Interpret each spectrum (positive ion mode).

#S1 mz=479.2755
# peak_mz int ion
229.0810 4
325.2113 24
326.2104 4
353.2119 17 C23H29O3+
371.2205 89
372.2282 13
381.2206 5
479.2750 100 precursor
Annotation: Ion formula probably C28H40NaO5+. Another ion of the same compound would help confirm this. Confidence 0.66. Observed at 7.7 min.

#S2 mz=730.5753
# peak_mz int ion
184.0747 100 C12H10NO+
263.2427 8
296.2523 8
305.2607 6
306.2784 16 C20H36NO+
337.1042 8
365.2054 5
378.3268 8
385.2640 6
419.2534 6 C21H40O6P+
457.2713 8
481.2553 7
520.5206 8
541.0597 7
569.1998 7
589.5107 15
589.5471 18
590.5584 13
591.5613 17
651.2560 8
659.2882 9
660.2996 7
700.4072 5
711.0487 7
711.2491 5
716.4333 7
727.4567 9
728.6398 6
Annotation: Ion formula probably C41H81NO7P+. Observed at 8.4 min.

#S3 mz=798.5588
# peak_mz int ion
184.0728 100 C5H15NO4P+
184.1086 4 C6H19NO3P+
599.5019 23 C39H67O4+
600.5021 7
601.5059 7
621.5015 6 C38H70O4P+
625.5156 4
795.5247 4
796.5468 10
Annotation: Probably PC 36:4;O, C44H80NO9P, as [M+H]+. This scan alone may not settle the call. Confidence 0.84. Observed at 8.8 min.

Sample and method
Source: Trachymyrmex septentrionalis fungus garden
Mass spectrometer: maXis
Study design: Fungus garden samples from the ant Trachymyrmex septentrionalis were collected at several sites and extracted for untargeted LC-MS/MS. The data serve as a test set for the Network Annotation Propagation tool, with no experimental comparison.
Method: C18 reversed phase, ESI, maXis Q-TOF
Extract: dichloromethane/methanol
Material: fungus garden
Dataset: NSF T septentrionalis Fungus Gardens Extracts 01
